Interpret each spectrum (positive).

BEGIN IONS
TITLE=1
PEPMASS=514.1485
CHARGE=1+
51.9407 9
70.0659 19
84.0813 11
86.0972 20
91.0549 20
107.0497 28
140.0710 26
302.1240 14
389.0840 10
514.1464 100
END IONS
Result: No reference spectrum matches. No confident formula. Fragments with one fitting formula: 140.0710 C7H10NO2+, 107.0497 C7H7O+, 91.0549 C7H7+, 86.0972 C5H12N+, 84.0813 C5H10N+, 70.0659 C4H8N+. Eluted at 8.9 min.

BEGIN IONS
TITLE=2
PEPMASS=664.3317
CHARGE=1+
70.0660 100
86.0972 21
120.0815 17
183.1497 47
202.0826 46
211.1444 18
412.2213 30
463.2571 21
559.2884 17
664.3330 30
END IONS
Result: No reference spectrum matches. No confident formula. Fragments with one fitting formula: 120.0815 C8H10N+, 86.0972 C5H12N+, 70.0660 C4H8N+. Eluted at 9.0 min.

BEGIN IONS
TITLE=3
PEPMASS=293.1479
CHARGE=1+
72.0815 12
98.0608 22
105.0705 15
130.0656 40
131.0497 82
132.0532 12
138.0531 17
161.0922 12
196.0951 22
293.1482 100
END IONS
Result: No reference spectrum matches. Formula candidates: C13H22N2NaO4+ (88% of fragment height). Fragments with one fitting formula: 105.0705 C8H9+, 98.0608 C5H8NO+, 72.0815 C4H10N+. Eluted at 9.0 min.

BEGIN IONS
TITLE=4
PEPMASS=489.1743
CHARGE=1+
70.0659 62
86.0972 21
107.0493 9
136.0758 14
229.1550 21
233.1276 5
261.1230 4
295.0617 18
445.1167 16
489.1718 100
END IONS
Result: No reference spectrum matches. No confident formula. Fragments with one fitting formula: 107.0493 C7H7O+, 86.0972 C5H12N+, 70.0659 C4H8N+. Eluted at 9.0 min.

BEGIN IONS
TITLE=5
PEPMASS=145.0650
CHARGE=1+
81.0342 2 C5H5O+
82.0658 2
100.0764 2
103.0549 14 C8H7+
104.0582 2
115.0543 3 C9H7+
117.0704 26 C9H9+
118.0738 5
128.0709 3
145.0652 100 precursor
END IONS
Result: Likely formula C10H8O ([M+H]+, ion C10H9O+). Eluted at 9.0 min.
Candidates for C10H8O [M+H]+, with the chance of each: O=C1CC2c3ccccc3C12 (in silico): 8% | tricyclo[5.2.1.02,6]deca-1,6,8-trien-3-one, O=C1CCC2=C3C=CC(=C12)C3: 5% | Naphthalene 1,2-oxide, C1=CC2OC2c2ccccc21: 5% | something else: 82%

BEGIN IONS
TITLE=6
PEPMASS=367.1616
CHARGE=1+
69.0343 10 C4H5O+
99.0447 8 C5H7O2+
159.0920 7 C10H11N2+
190.0980 53 C10H12N3O+
191.0820 72 C10H11N2O2+
192.0852 9
289.1190 10 C15H17N2O4+
306.1454 23
324.1560 11
367.1621 100 precursor
END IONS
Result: Likely formula C16H22N4O6 ([M+H]+, ion C16H23N4O6+). Eluted at 9.0 min.

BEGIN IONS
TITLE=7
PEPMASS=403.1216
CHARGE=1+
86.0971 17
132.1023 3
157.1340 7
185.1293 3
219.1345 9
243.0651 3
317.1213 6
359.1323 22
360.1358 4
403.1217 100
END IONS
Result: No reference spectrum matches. Formula candidates: C13H19N6O9+ (87% of fragment height). Neutral losses: CO2 to 359.1323, C3H2O3 to 317.1213. Fragments with one fitting formula: 157.1340 C8H17N2O+, 132.1023 C6H14NO2+, 86.0971 C5H12N+. Eluted at 9.0 min.

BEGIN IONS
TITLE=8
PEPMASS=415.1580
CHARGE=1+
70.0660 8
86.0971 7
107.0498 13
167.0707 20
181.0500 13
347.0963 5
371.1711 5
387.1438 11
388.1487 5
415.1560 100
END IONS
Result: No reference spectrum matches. No confident formula. Neutral losses: C5H8 to 347.0963. Fragments with one fitting formula: 107.0498 C7H7O+, 86.0971 C5H12N+, 70.0660 C4H8N+. Eluted at 9.0 min.

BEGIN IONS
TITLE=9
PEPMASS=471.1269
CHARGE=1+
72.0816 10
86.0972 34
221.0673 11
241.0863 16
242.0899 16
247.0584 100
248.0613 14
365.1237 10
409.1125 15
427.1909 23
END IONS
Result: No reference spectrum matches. No confident formula. Fragments with one fitting formula: 86.0972 C5H12N+, 72.0816 C4H10N+. Eluted at 9.0 min.

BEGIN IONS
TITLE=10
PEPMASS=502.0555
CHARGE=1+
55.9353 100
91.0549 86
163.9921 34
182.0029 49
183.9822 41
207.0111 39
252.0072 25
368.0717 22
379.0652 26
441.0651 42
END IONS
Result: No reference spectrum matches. No confident formula. Fragments with one fitting formula: 91.0549 C7H7+. Eluted at 9.0 min.

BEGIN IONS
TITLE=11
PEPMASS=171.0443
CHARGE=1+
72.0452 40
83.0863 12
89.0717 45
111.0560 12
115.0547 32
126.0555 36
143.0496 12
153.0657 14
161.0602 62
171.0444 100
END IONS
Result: Ion formula C11H7O2+; adduct and structure open. Another ion of the same compound would help confirm this. Some main peaks are unassigned, so the spectrum may be mixed. Eluted at 9.0 min.

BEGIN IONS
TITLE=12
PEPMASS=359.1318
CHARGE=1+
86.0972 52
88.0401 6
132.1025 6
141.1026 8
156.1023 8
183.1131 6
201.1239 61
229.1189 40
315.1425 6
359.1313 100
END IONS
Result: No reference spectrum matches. Formula candidates: C12H19N6O7+ (90% of fragment height). Fragments with one fitting formula: 156.1023 C8H14NO2+, 141.1026 C7H13N2O+, 132.1025 C6H14NO2+, 88.0401 C3H6NO2+, 86.0972 C5H12N+. Eluted at 9.0 min.

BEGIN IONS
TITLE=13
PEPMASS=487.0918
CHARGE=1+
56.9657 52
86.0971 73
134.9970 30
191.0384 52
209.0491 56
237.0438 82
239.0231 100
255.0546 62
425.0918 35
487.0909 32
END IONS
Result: Reads as calcium adduct ion (CaC14H27N2O12S+). Eluted at 9.0 min.

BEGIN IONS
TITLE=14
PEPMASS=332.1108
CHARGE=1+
85.0291 5 C4H5O2+
93.0705 5 C7H9+
107.0496 4 C7H7O+
109.0267 5 C4H6NaO2+
126.0532 36 C4H9NNaO2+
127.0395 4 C6H7O3+
135.1174 7 C10H15+
137.0601 6 C8H9O2+
167.0709 5 C9H11O3+
332.1113 100 precursor
END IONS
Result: Ion formula probably C15H19NNaO6+. Eluted at 9.0 min.

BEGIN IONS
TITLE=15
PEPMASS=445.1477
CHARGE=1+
70.0658 3
86.0972 3
93.0704 2 C7H9+
119.0498 3 C8H7O+
121.0654 15 C8H9O+
147.0444 46 C9H7O2+
248.0656 2
284.1290 16
415.1351 2
445.1480 100 precursor
END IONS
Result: Likely formula C21H26O9 ([M+Na]+, ion C21H26NaO9+). Eluted at 9.0 min.
Candidates for C21H26O9 [M+Na]+, with the chance of each: COc1cc(C(O)C(CO)Oc2c(OC)cc(C(=O)CCO)cc2OC)ccc1O: 13% | something else: 87%

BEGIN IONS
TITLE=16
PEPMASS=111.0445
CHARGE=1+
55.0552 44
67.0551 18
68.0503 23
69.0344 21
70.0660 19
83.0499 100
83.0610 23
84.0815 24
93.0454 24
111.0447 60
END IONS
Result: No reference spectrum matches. No confident formula. Neutral losses: CO to 83.0499, C2H2O to 69.0344, CO2 to 67.0551. Fragments with one fitting formula: 83.0499 C5H7O+, 69.0344 C4H5O+, 67.0551 C5H7+. Eluted at 9.1 min.

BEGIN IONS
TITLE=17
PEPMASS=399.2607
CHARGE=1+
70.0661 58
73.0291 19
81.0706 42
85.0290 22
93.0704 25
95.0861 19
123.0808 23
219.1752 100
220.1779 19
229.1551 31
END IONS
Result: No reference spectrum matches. No confident formula. Fragments with one fitting formula: 123.0808 C8H11O+, 95.0861 C7H11+, 93.0704 C7H9+, 85.0290 C4H5O2+, 81.0706 C6H9+, 73.0291 C3H5O2+. Eluted at 9.1 min.

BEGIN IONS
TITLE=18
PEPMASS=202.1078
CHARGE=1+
60.0817 26 C3H10N+
86.0971 18 C5H12N+
97.0291 28 C5H5O2+
117.0708 12
119.0862 16
121.0436 15
125.0239 22 C6H5O3+
133.1018 13
147.1170 20
202.1077 100 precursor
END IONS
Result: Ion formula C9H16NO4+; adduct and structure open. A better scan would help confirm this. Eluted at 9.1 min.

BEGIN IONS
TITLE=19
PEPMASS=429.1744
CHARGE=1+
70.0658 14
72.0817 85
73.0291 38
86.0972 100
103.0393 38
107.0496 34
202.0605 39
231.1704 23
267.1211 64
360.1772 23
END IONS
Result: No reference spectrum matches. No confident formula. Neutral losses: C6H10O5 to 267.1211. Fragments with one fitting formula: 107.0496 C7H7O+, 103.0393 C4H7O3+, 86.0972 C5H12N+, 73.0291 C3H5O2+, 72.0817 C4H10N+, 70.0658 C4H8N+. Eluted at 9.1 min.

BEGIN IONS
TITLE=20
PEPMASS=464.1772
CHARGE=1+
148.0522 4
181.0864 100 C10H13O3+
182.0899 11
END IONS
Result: Ion formula probably C19H30NO12+. Eluted at 9.1 min.

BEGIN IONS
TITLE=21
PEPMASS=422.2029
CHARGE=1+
107.0498 16 C7H7O+
137.0966 40 C9H13O+
147.0809 16 C10H11O+
161.0966 63 C11H13O+
165.0915 63 C10H13O2+
181.0499 14 C9H9O4+
207.1022 57 C12H15O3+
225.1127 77 C12H17O4+
243.1239 13 C12H19O5+
261.1029 100
END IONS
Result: Likely formula C18H28O10 ([M+NH4]+, ion C18H32NO10+). Eluted at 9.1 min.

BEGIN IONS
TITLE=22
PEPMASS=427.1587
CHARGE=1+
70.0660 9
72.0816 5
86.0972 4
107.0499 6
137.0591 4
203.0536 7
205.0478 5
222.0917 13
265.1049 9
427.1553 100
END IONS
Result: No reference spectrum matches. No confident formula. Fragments with one fitting formula: 107.0499 C7H7O+, 86.0972 C5H12N+, 72.0816 C4H10N+. Eluted at 9.1 min.

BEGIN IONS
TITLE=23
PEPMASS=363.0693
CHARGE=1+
93.0704 3 C7H9+
107.0498 7 C7H7O+
123.0448 4 C7H7O2+
157.0111 3 C4H6NaO5+
167.0706 13 C9H11O3+
258.0815 4
317.0642 23 C14H14NaO7+
318.0677 4
347.1167 2
363.0697 100 precursor
END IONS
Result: Likely formula C15H16O9 ([M+Na]+, ion C15H16NaO9+). Eluted at 9.1 min.

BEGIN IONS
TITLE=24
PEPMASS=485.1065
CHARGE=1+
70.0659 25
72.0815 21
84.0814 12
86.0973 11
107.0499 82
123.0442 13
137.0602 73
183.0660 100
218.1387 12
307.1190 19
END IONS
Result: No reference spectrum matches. No confident formula. Fragments with one fitting formula: 107.0499 C7H7O+, 86.0973 C5H12N+, 84.0814 C5H10N+, 72.0815 C4H10N+, 70.0659 C4H8N+. Eluted at 9.1 min.

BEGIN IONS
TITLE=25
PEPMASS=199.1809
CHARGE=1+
74.0973 100 C4H12N+
79.0550 10 C6H7+
100.0764 31 C5H10NO+
107.0861 18 C8H11+
117.0704 9
135.0808 20
163.0755 16
163.0874 11
181.0995 10
199.1812 34 precursor
END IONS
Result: Likely formula C11H22N2O ([M+H]+, ion C11H23N2O+). Eluted at 9.1 min.
Candidates for C11H22N2O [M+H]+, with the chance of each: 3-cyclohexyl-1,1-diethylurea, CCN(CC)C(=O)NC1CCCCC1: 37% | 1,1-diethyl-3-(1-methylcyclopentyl)urea, CCN(CC)C(=O)NC1(C)CCCC1: 4% | 3-(2-cyclopropylpropan-2-yl)-1,1-diethylurea, CCN(CC)C(=O)NC(C)(C)C1CC1: 3% | something else: 56%

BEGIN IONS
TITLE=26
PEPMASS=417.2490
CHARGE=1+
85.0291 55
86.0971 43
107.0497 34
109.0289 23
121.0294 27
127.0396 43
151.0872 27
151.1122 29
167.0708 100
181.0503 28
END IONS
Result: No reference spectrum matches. No confident formula. Fragments with one fitting formula: 151.1122 C10H15O+, 151.0872 C8H11N2O+, 127.0396 C6H7O3+, 109.0289 C6H5O2+, 107.0497 C7H7O+, 86.0971 C5H12N+, 85.0291 C4H5O2+. Eluted at 9.1 min.

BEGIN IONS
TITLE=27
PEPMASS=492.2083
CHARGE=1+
70.0658 49
97.0290 40 C5H5O2+
107.0498 99 C7H7O+
108.0450 71
109.0656 43 C7H9O+
126.0555 43
133.1019 38 C10H13+
151.0758 100 C9H11O2+
191.1436 67 C13H19O+
209.1541 56 C13H21O2+
END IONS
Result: Ion formula probably C21H34NO12+. Eluted at 9.1 min.

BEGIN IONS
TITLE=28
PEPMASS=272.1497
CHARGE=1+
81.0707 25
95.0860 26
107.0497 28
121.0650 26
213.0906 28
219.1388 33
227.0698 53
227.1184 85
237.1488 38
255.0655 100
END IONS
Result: Ion formula probably C13H22NO5+. This spectrum alone may not be enough to confirm it. Some main peaks are unassigned, so the spectrum may be mixed. Eluted at 9.1 min.

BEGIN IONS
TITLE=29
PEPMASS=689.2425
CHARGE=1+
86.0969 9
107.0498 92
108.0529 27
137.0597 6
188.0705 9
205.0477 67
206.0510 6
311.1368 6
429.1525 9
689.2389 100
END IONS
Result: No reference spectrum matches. No confident formula. Fragments with one fitting formula: 107.0498 C7H7O+, 86.0969 C5H12N+. Eluted at 9.1 min.

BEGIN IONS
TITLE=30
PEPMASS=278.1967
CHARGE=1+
57.0708 11 C4H9+
70.0660 16
83.0862 12 C6H11+
97.1019 27 C7H13+
107.0864 8 C8H11+
125.0966 25 C8H13O+
149.0237 100
189.1127 64 C9H17O4+
190.1163 10
261.0664 28
END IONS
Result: Likely formula C13H24O5 ([M+NH4]+, ion C13H28NO5+). Eluted at 9.1 min.
Candidates for C13H24O5 [M+NH4]+, with the chance of each: 9-(4-hydroxybutoxy)-9-oxononanoic acid, O=C(O)CCCCCCCC(=O)OCCCCO: 17% | 9-(2-hydroxybutoxy)-9-oxononanoic acid, CCC(O)COC(=O)CCCCCCCC(=O)O: 12% | something else: 71%

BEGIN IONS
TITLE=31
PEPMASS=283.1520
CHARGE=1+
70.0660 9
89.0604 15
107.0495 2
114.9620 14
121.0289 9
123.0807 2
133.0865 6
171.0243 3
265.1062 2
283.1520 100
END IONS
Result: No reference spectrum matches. No confident formula. Fragments with one fitting formula: 133.0865 C6H13O3+, 89.0604 C4H9O2+, 70.0660 C4H8N+. Eluted at 9.1 min.

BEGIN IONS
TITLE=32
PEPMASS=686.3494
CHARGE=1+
194.0541 7 C6H9N3NaO3+
212.0647 13
265.1278 11
311.1333 18 C8H19N6O7+
364.1966 10
410.2022 27
477.2810 14
523.2868 22 C22H40N6NaO7+
524.2904 6
686.3503 100 precursor
END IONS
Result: Likely formula C31H49N7O9 ([M+Na]+, ion C31H49N7NaO9+). Eluted at 9.1 min.

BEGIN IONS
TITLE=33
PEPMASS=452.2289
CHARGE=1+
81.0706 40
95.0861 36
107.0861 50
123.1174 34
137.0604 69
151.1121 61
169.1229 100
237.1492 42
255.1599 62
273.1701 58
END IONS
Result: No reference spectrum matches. Formula candidates: C23H34NO8+ (90% of fragment height). If C23H34NO8+: main product ions: 255.1599 C14H23O4+, 237.1492 C14H21O3+, 169.1229 C10H17O2+, 151.1121 C10H15O+, 137.0604 C8H9O2+, 123.1174 C9H15+, 107.0861 C8H11+, 95.0861 C7H11+, 81.0706 C6H9+. Eluted at 9.2 min.

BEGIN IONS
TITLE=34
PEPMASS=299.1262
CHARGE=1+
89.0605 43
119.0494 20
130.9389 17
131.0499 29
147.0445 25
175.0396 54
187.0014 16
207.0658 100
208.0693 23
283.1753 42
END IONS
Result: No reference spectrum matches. No confident formula. Fragments with one fitting formula: 119.0494 C8H7O+, 89.0605 C4H9O2+. Eluted at 9.2 min.

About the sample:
Organism: Cyrtopodium glutiniferum
Instrument: Q Exactive Plus
Preparation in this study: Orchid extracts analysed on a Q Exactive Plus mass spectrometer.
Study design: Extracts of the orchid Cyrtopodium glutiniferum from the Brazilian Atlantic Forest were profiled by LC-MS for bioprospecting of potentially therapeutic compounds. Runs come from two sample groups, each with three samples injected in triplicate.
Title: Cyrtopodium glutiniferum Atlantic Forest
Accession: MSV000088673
